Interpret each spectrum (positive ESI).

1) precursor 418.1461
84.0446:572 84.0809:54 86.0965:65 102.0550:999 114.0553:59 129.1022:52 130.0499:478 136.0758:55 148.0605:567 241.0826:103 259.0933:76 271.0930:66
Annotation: Ion C16H24N3O10+, likely [M+H]+ of C16H23N3O10; structure open. Confidence 0.80. Elutes at 0.9 min.
Fragment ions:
- m/z 271.0930 C11H15N2O6+ loss of C5H9NO4
- m/z 259.0933 C10H15N2O6+ loss of C6H9NO4
- m/z 241.0826 C10H13N2O5+ loss of C6H11NO5
- m/z 148.0605 C5H10NO4+
- m/z 136.0758 C8H10NO+
- m/z 130.0499 C5H8NO3+
- m/z 129.1022 C6H13N2O+
- m/z 114.0553 C5H8NO2+
- m/z 102.0550 C4H8NO2+
- m/z 86.0965 C5H12N+
- m/z 84.0809 C5H10N+
- m/z 84.0446 C4H6NO+

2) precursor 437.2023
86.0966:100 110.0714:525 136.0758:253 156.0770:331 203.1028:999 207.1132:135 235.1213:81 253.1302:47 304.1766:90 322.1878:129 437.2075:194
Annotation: Ion C20H29N4O7+, likely [M+H]+ of C20H28N4O7; structure open. A better scan would help confirm this. Confidence 0.87. Elutes at 0.7 min.
Chance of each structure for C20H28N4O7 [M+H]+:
- CC(NC(=O)C(N)Cc1ccc(O)cc1)C(=O)N1CCCC1C(=O)NC(CO)C(=O)O (in silico) 0.12
- CC(N)C(=O)NC(Cc1ccc(O)cc1)C(=O)N1CCCC1C(=O)NC(CO)C(=O)O (in silico) 0.03
- none of these 0.85
Fragment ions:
- m/z 437.2075 C20H29N4O7+ precursor
- m/z 304.1766 C14H26NO6+ loss of C6H3N3O
- m/z 253.1302 C11H17N4O3+ loss of C9H12O4
- m/z 207.1132 C11H15N2O2+
- m/z 203.1028 C8H15N2O4+
- m/z 156.0770 C6H10N3O2+
- m/z 136.0758 C8H10NO+
- m/z 110.0714 C5H8N3+
- m/z 86.0966 C5H12N+

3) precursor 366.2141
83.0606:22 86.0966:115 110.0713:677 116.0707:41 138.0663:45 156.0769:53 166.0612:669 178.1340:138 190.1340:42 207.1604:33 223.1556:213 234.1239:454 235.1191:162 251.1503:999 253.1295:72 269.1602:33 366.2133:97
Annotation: [M+H]+ of C17H27N5O4; a weak lead is CC(C)CC(N)C(=O)NC(Cc1cnc[nH]1)C(=O)N1CCCC1C(=O)O or something close to it. Confidence 0.53. Elutes at 0.6 min.
Chance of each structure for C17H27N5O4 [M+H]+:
- CC(C)CC(N)C(=O)NC(Cc1cnc[nH]1)C(=O)N1CCCC1C(=O)O 0.39
- CCC(C)C(N)C(=O)NC(Cc1cnc[nH]1)C(=O)N1CCCC1C(=O)O 0.17
- none of these 0.44
Fragment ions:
- m/z 366.2133 C17H28N5O4+ precursor
- m/z 253.1295 C11H17N4O3+ loss of C6H11NO
- m/z 251.1503 C12H19N4O2+ loss of C5H9NO2
- m/z 235.1191 C11H15N4O2+ loss of C6H13NO2
- m/z 234.1239 C12H16N3O2+ loss of C5H12N2O2
- m/z 223.1556 C11H19N4O+ loss of C6H9NO3
- m/z 190.1340 C11H16N3+ loss of C6H12N2O4
- m/z 178.1340 C10H16N3+ loss of C7H12N2O4
- m/z 166.0612 C7H8N3O2+
- m/z 156.0769 C6H10N3O2+
- m/z 138.0663 C6H8N3O+
- m/z 116.0707 C5H10NO2+
- m/z 110.0713 C5H8N3+
- m/z 86.0966 C5H12N+

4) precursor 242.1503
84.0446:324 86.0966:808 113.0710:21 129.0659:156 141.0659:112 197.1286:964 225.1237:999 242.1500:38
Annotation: [M+H]+ of C11H19N3O3; a weak lead is CC(C)CC1NC(=O)C(CCC(N)=O)NC1=O or something close to it. Likely class: Carboxylic acids and derivatives. Confidence 0.64. Elutes at 1.2 min.
Chance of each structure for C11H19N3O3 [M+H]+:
- CC(C)CC1NC(=O)C(CCC(N)=O)NC1=O 0.64
- 3-(5-butan-2-yl-3,6-dioxopiperazin-2-yl)propanamide, CCC(C)C1NC(=O)C(CCC(N)=O)NC1=O (in silico) 0.03
- none of these 0.33
Fragment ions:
- m/z 242.1500 C11H20N3O3+ precursor
- m/z 225.1237 C11H17N2O3+ loss of NH3
- m/z 197.1286 C10H17N2O2+ loss of CH3NO
- m/z 141.0659 C6H9N2O2+ loss of C5H11NO
- m/z 129.0659 C5H9N2O2+ loss of C6H11NO
- m/z 86.0966 C5H12N+ loss of C6H8N2O3
- m/z 84.0446 C4H6NO+ loss of C7H14N2O2

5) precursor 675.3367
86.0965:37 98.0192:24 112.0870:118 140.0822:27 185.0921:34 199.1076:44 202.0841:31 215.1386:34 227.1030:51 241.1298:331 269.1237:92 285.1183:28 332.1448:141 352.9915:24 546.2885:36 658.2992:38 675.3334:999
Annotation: Best ion formula, uncertain: C27H47N8O12+. Confidence 0.58. Elutes at 0.7 min.
Fragment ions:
- m/z 675.3334 C27H47N8O12+ precursor
- m/z 546.2885 C22H40N7O9+ loss of C5H7NO3
- m/z 215.1386 C10H19N2O3+
- m/z 202.0841 C8H8N7+
- m/z 199.1076 C9H15N2O3+
- m/z 185.0921 C8H13N2O3+
- m/z 140.0822 C6H10N3O+
- m/z 112.0870 C5H10N3+
- m/z 86.0965 C5H12N+

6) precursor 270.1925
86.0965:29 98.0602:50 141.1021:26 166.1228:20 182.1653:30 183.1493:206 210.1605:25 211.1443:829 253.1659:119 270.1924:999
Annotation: [M+H]+ of C12H23N5O2; a weak lead is cyclo(L-Leu-Arg), CC(C)CC1NC(=O)C(CCCNC(=N)N)NC1=O or something close to it. Likely class: Carboxylic acids and derivatives. Confidence 0.51. Elutes at 0.8 min.
Chance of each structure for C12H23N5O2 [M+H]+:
- cyclo(L-Leu-Arg), CC(C)CC1NC(=O)C(CCCNC(=N)N)NC1=O 0.36
- CCC(C)C1NC(=O)C(CCCNC(=N)N)NC1=O (in silico) 0.08
- none of these 0.56
Fragment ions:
- m/z 270.1924 C12H24N5O2+ precursor
- m/z 253.1659 C12H21N4O2+ loss of NH3
- m/z 211.1443 C11H19N2O2+ loss of CH5N3
- m/z 183.1493 C10H19N2O+ loss of C2H5N3O
- m/z 98.0602 C5H8NO+ loss of C7H16N4O

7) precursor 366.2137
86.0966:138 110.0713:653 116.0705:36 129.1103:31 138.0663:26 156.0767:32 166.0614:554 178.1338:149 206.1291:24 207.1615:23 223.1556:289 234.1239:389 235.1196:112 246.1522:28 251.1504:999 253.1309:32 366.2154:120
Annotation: [M+H]+ of C17H27N5O4; a weak lead is CC(C)CC(N)C(=O)NC(Cc1cnc[nH]1)C(=O)N1CCCC1C(=O)O or something close to it. Confidence 0.52. Elutes at 1.1 min.
Chance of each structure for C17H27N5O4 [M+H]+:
- CC(C)CC(N)C(=O)NC(Cc1cnc[nH]1)C(=O)N1CCCC1C(=O)O 0.39
- CCC(C)C(N)C(=O)NC(Cc1cnc[nH]1)C(=O)N1CCCC1C(=O)O 0.17
- none of these 0.44
Fragment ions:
- m/z 366.2154 C17H28N5O4+ precursor
- m/z 251.1504 C12H19N4O2+ loss of C5H9NO2
- m/z 235.1196 C11H15N4O2+ loss of C6H13NO2
- m/z 234.1239 C12H16N3O2+ loss of C5H12N2O2
- m/z 223.1556 C11H19N4O+ loss of C6H9NO3
- m/z 178.1338 C10H16N3+ loss of C7H12N2O4
- m/z 166.0614 C7H8N3O2+
- m/z 110.0713 C5H8N3+
- m/z 86.0966 C5H12N+

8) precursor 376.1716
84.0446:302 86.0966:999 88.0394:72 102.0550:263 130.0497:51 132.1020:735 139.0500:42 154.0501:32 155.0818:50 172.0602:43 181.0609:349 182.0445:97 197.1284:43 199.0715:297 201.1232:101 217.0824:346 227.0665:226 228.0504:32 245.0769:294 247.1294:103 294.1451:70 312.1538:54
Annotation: [M+H]+ of C15H25N3O8; a weak lead is Glu-Asp-Ile, CCC(C)C(NC(=O)C(CC(=O)O)NC(=O)C(N)CCC(=O)O)C(=O)O or something close to it. Confidence 0.52. Elutes at 1.0 min.
Chance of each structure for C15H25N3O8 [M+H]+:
- Glu-Asp-Ile, CCC(C)C(NC(=O)C(CC(=O)O)NC(=O)C(N)CCC(=O)O)C(=O)O 0.28
- Glu-Asp-Leu, CC(C)CC(NC(=O)C(CC(=O)O)NC(=O)C(N)CCC(=O)O)C(=O)O 0.05
- none of these 0.67
Fragment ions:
- m/z 294.1451 C14H20N3O4+ loss of CH6O4
- m/z 247.1294 C10H19N2O5+ loss of C5H7NO3
- m/z 245.0769 C9H13N2O6+ loss of C6H13NO2
- m/z 227.0665 C9H11N2O5+ loss of C6H15NO3
- m/z 217.0824 C8H13N2O5+ loss of C7H13NO3
- m/z 201.1232 C9H17N2O3+ loss of C6H9NO5
- m/z 199.0715 C8H11N2O4+ loss of C7H15NO4
- m/z 197.1284 C10H17N2O2+ loss of C5H9NO6
- m/z 182.0445 C8H8NO4+ loss of C7H18N2O4
- m/z 181.0609 C8H9N2O3+ loss of C7H17NO5
- m/z 172.0602 C7H10NO4+
- m/z 155.0818 C7H11N2O2+
- m/z 139.0500 C6H7N2O2+
- m/z 132.1020 C6H14NO2+
- m/z 130.0497 C5H8NO3+
- m/z 102.0550 C4H8NO2+
- m/z 88.0394 C3H6NO2+
- m/z 86.0966 C5H12N+
- m/z 84.0446 C4H6NO+

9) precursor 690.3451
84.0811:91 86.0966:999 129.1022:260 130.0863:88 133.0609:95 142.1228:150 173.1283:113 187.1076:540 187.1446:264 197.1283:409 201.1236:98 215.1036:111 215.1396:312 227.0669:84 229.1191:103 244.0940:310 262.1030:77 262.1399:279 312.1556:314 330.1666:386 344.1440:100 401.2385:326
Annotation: Fragments with one fitting formula: 86.0966 C5H12N+, 84.0811 C5H10N+. Elutes at 1.2 min.

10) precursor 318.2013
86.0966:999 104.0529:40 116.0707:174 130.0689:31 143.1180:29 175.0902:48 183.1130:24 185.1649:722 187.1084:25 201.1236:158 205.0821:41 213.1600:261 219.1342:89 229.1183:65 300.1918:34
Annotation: [M+H]+ of C14H27N3O5; a weak lead is Ile-Ser-Val, CCC(C)C(N)C(=O)NC(CO)C(=O)NC(C(=O)O)C(C)C or something close to it. Confidence 0.51. Elutes at 0.6 min.
Fragment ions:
- m/z 229.1183 C10H17N2O4+ loss of C4H11NO
- m/z 219.1342 C9H19N2O4+ loss of C5H9NO
- m/z 213.1600 C11H21N2O2+ loss of C3H7NO3
- m/z 205.0821 C7H13N2O5+ loss of C7H15N
- m/z 201.1236 C9H17N2O3+ loss of C5H11NO2
- m/z 185.1649 C10H21N2O+ loss of C4H7NO4
- m/z 116.0707 C5H10NO2+
- m/z 86.0966 C5H12N+

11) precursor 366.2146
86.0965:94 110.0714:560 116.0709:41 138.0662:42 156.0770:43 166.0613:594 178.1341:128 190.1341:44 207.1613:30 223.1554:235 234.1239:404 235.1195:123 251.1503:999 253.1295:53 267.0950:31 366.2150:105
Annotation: [M+H]+ of C17H27N5O4; a weak lead is CC(C)CC(N)C(=O)NC(Cc1cnc[nH]1)C(=O)N1CCCC1C(=O)O or something close to it. Confidence 0.53. Elutes at 0.8 min.
Chance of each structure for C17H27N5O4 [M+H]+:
- CC(C)CC(N)C(=O)NC(Cc1cnc[nH]1)C(=O)N1CCCC1C(=O)O 0.39
- CCC(C)C(N)C(=O)NC(Cc1cnc[nH]1)C(=O)N1CCCC1C(=O)O 0.17
- none of these 0.44
Fragment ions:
- m/z 366.2150 C17H28N5O4+ precursor
- m/z 253.1295 C11H17N4O3+ loss of C6H11NO
- m/z 251.1503 C12H19N4O2+ loss of C5H9NO2
- m/z 235.1195 C11H15N4O2+ loss of C6H13NO2
- m/z 234.1239 C12H16N3O2+ loss of C5H12N2O2
- m/z 223.1554 C11H19N4O+ loss of C6H9NO3
- m/z 190.1341 C11H16N3+ loss of C6H12N2O4
- m/z 178.1341 C10H16N3+ loss of C7H12N2O4
- m/z 166.0613 C7H8N3O2+
- m/z 156.0770 C6H10N3O2+
- m/z 138.0662 C6H8N3O+
- m/z 116.0709 C5H10NO2+
- m/z 110.0714 C5H8N3+
- m/z 86.0965 C5H12N+

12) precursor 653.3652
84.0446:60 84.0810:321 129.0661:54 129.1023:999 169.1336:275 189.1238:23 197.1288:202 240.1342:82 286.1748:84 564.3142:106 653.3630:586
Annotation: Ion C29H49N8O9+, likely [M+H]+ of C29H48N8O9; structure open. A better scan would help confirm this. Confidence 0.90. Elutes at 0.6 min.
Fragment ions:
- m/z 653.3630 C29H49N8O9+ precursor
- m/z 564.3142 C26H42N7O7+ loss of C3H7NO2
- m/z 240.1342 C11H18N3O3+
- m/z 197.1288 C10H17N2O2+
- m/z 169.1336 C9H17N2O+
- m/z 129.1023 C6H13N2O+
- m/z 129.0661 C5H9N2O2+
- m/z 84.0810 C5H10N+
- m/z 84.0446 C4H6NO+

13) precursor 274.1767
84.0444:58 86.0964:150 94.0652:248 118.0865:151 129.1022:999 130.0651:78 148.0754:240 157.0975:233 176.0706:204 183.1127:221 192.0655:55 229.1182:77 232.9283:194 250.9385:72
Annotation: Mass differences fit C3H9NO2 to 183.1127. Formula candidates: C12H24N3O4+ 0.52. If right, neutral C12H23N3O4, [M+H]+. Assuming C12H24N3O4+: fragments: 229.1182 C10H17N2O4+, 183.1127 C9H15N2O2+, 157.0975 C7H13N2O2+, 148.0754 C9H10NO+, 130.0651 C9H8N+, 129.1022 C6H13N2O+, 118.0865 C5H12NO2+, 94.0652 C6H8N+, 86.0964 C5H12N+, 84.0444 C4H6NO+. Elutes at 0.9 min.

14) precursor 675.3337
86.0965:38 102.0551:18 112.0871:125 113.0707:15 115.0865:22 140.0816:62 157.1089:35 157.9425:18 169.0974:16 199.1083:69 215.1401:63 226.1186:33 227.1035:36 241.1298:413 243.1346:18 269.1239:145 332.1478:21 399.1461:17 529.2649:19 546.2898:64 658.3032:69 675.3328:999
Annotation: Best ion formula, uncertain: C27H47N8O12+. Confidence 0.58. Elutes at 0.7 min.
Fragment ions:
- m/z 675.3328 C27H47N8O12+ precursor
- m/z 658.3032 C27H44N7O12+ loss of NH3
- m/z 546.2898 C22H40N7O9+ loss of C5H7NO3
- m/z 399.1461 C11H23N6O10+
- m/z 226.1186 C10H16N3O3+
- m/z 215.1401 C10H19N2O3+
- m/z 199.1083 C9H15N2O3+
- m/z 157.1089 C6H13N4O+
- m/z 140.0816 C6H10N3O+
- m/z 115.0865 C5H11N2O+
- m/z 112.0871 C5H10N3+
- m/z 102.0551 C4H8NO2+
- m/z 86.0965 C5H12N+

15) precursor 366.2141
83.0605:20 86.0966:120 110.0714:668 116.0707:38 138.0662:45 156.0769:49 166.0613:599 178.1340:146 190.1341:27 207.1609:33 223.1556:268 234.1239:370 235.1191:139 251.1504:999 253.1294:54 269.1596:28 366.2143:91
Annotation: [M+H]+ of C17H27N5O4; a weak lead is CC(C)CC(N)C(=O)NC(Cc1cnc[nH]1)C(=O)N1CCCC1C(=O)O or something close to it. Confidence 0.53. Elutes at 0.7 min.
Chance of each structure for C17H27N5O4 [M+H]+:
- CC(C)CC(N)C(=O)NC(Cc1cnc[nH]1)C(=O)N1CCCC1C(=O)O 0.39
- CCC(C)C(N)C(=O)NC(Cc1cnc[nH]1)C(=O)N1CCCC1C(=O)O 0.17
- none of these 0.44
Fragment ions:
- m/z 366.2143 C17H28N5O4+ precursor
- m/z 253.1294 C11H17N4O3+ loss of C6H11NO
- m/z 251.1504 C12H19N4O2+ loss of C5H9NO2
- m/z 235.1191 C11H15N4O2+ loss of C6H13NO2
- m/z 234.1239 C12H16N3O2+ loss of C5H12N2O2
- m/z 223.1556 C11H19N4O+ loss of C6H9NO3
- m/z 178.1340 C10H16N3+ loss of C7H12N2O4
- m/z 166.0613 C7H8N3O2+
- m/z 156.0769 C6H10N3O2+
- m/z 138.0662 C6H8N3O+
- m/z 110.0714 C5H8N3+
- m/z 86.0966 C5H12N+

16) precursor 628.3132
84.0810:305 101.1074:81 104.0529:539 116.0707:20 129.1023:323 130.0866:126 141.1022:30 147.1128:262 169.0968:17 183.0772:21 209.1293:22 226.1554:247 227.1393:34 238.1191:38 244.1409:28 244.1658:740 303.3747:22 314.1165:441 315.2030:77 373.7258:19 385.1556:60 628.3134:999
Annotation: Ion C27H46N7O8S+, likely [M+H]+ of C27H45N7O8S; structure open. Likely class: Polypeptides. Confidence 0.87. Elutes at 1.2 min.
Chance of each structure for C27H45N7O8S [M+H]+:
- CSCCC(NC(=O)C(C)NC(=O)C1CCC(=O)N1)C(=O)NC(C)C(=O)N1CCCC1C(=O)NC(CCCCN)C(=O)O (in silico) 0.14
- none of these 0.86
Fragment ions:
- m/z 628.3134 C27H46N7O8S+ precursor
- m/z 385.1556 C16H25N4O5S+
- m/z 315.2030 C14H27N4O4+
- m/z 244.1658 C11H22N3O3+
- m/z 238.1191 C11H16N3O3+
- m/z 227.1393 C11H19N2O3+
- m/z 226.1554 C11H20N3O2+
- m/z 147.1128 C6H15N2O2+
- m/z 141.1022 C7H13N2O+
- m/z 130.0866 C6H12NO2+
- m/z 129.1023 C6H13N2O+
- m/z 104.0529 C4H10NS+
- m/z 101.1074 C5H13N2+
- m/z 84.0810 C5H10N+

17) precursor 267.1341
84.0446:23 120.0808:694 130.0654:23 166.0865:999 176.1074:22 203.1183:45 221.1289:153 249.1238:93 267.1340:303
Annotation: Likely H-Thr-Phe-OH, CC(O)C(N)C(=O)NC(Cc1ccccc1)C(=O)O or a close isomer (C13H18N2O4, [M+H]+). Confidence 0.86. Elutes at 1.1 min.
Chance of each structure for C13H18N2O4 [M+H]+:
- H-Thr-Phe-OH, CC(O)C(N)C(=O)NC(Cc1ccccc1)C(=O)O 0.86
- none of these 0.14
Fragment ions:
- m/z 267.1340 C13H19N2O4+ precursor
- m/z 249.1238 C13H17N2O3+ loss of H2O
- m/z 221.1289 C12H17N2O2+ loss of CH2O2
- m/z 203.1183 C12H15N2O+ loss of CH2O2 + H2O
- m/z 166.0865 C9H12NO2+ loss of C4H7NO2
- m/z 120.0808 C8H10N+ loss of C5H9NO4

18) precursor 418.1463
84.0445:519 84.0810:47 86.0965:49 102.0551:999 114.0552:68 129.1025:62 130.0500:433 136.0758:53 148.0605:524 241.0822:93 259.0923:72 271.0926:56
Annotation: Ion C16H24N3O10+, likely [M+H]+ of C16H23N3O10; structure open. Confidence 0.80. Elutes at 0.8 min.
Fragment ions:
- m/z 271.0926 C11H15N2O6+ loss of C5H9NO4
- m/z 259.0923 C10H15N2O6+ loss of C6H9NO4
- m/z 241.0822 C10H13N2O5+ loss of C6H11NO5
- m/z 148.0605 C5H10NO4+
- m/z 136.0758 C8H10NO+
- m/z 130.0500 C5H8NO3+
- m/z 129.1025 C6H13N2O+
- m/z 114.0552 C5H8NO2+
- m/z 102.0551 C4H8NO2+
- m/z 86.0965 C5H12N+
- m/z 84.0810 C5H10N+
- m/z 84.0445 C4H6NO+

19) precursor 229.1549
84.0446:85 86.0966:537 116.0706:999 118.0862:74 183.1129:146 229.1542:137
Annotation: [M+H]+ of C11H20N2O3; a weak lead is H-Ile-Pro-OH, CCC(C)C(N)C(=O)N1CCCC1C(=O)O or something close to it. Confidence 0.50. Elutes at 1.1 min.
Chance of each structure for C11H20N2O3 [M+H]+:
- H-Ile-Pro-OH, CCC(C)C(N)C(=O)N1CCCC1C(=O)O 0.18
- Leucylproline, CC(C)CC(N)C(=O)N1CCCC1C(=O)O 0.14
- none of these 0.68
Fragment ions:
- m/z 229.1542 C11H21N2O3+ precursor
- m/z 183.1129 C9H15N2O2+ loss of C2H6O
- m/z 118.0862 C5H12NO2+ loss of C6H9NO
- m/z 116.0706 C5H10NO2+ loss of C6H11NO
- m/z 86.0966 C5H12N+ loss of C6H9NO3
- m/z 84.0446 C4H6NO+ loss of C7H15NO2

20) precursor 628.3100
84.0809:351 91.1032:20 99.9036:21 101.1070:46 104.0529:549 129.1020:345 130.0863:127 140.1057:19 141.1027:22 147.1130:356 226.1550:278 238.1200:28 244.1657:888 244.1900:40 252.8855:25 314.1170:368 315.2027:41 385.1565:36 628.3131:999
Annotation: Ion C27H46N7O8S+, likely [M+H]+ of C27H45N7O8S; structure open. Confidence 0.87. Elutes at 1.1 min.
Chance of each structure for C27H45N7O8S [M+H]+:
- CSCCC(NC(=O)C(C)NC(=O)C1CCC(=O)N1)C(=O)NC(C)C(=O)N1CCCC1C(=O)NC(CCCCN)C(=O)O (in silico) 0.14
- none of these 0.86
Fragment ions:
- m/z 628.3131 C27H46N7O8S+ precursor
- m/z 315.2027 C14H27N4O4+
- m/z 244.1900 C13H26NO3+
- m/z 244.1657 C11H22N3O3+
- m/z 226.1550 C11H20N3O2+
- m/z 147.1130 C6H15N2O2+
- m/z 130.0863 C6H12NO2+
- m/z 129.1020 C6H13N2O+
- m/z 104.0529 C4H10NS+
- m/z 101.1070 C5H13N2+
- m/z 84.0809 C5H10N+

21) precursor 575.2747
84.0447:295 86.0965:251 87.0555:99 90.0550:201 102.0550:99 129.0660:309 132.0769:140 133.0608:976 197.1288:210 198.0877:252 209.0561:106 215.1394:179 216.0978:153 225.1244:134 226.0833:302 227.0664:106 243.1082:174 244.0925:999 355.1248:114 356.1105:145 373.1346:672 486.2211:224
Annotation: Fragments with one fitting formula: 129.0660 C5H9N2O2+, 102.0550 C4H8NO2+, 90.0550 C3H8NO2+, 87.0555 C3H7N2O+, 86.0965 C5H12N+, 84.0447 C4H6NO+. Elutes at 1.1 min.

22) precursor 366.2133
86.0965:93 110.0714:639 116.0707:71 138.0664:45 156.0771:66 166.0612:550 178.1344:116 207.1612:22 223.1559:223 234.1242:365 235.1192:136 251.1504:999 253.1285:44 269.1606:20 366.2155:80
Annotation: [M+H]+ of C17H27N5O4; a weak lead is CC(C)CC(N)C(=O)NC(Cc1cnc[nH]1)C(=O)N1CCCC1C(=O)O or something close to it. Confidence 0.53. Elutes at 1.0 min.
Chance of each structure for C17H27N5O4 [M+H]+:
- CC(C)CC(N)C(=O)NC(Cc1cnc[nH]1)C(=O)N1CCCC1C(=O)O 0.39
- CCC(C)C(N)C(=O)NC(Cc1cnc[nH]1)C(=O)N1CCCC1C(=O)O 0.17
- none of these 0.44
Fragment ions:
- m/z 366.2155 C17H28N5O4+ precursor
- m/z 253.1285 C11H17N4O3+ loss of C6H11NO
- m/z 251.1504 C12H19N4O2+ loss of C5H9NO2
- m/z 235.1192 C11H15N4O2+ loss of C6H13NO2
- m/z 234.1242 C12H16N3O2+ loss of C5H12N2O2
- m/z 223.1559 C11H19N4O+ loss of C6H9NO3
- m/z 178.1344 C10H16N3+ loss of C7H12N2O4
- m/z 166.0612 C7H8N3O2+
- m/z 156.0771 C6H10N3O2+
- m/z 138.0664 C6H8N3O+
- m/z 116.0707 C5H10NO2+
- m/z 110.0714 C5H8N3+
- m/z 86.0965 C5H12N+

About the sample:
MS platform: Q Exactive
Preparation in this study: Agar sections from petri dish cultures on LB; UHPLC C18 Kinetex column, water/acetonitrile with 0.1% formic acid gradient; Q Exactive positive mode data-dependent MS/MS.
Run type: medium control
Medium: LB agar
Data set: Pseud Bac timecourse 2
Accession: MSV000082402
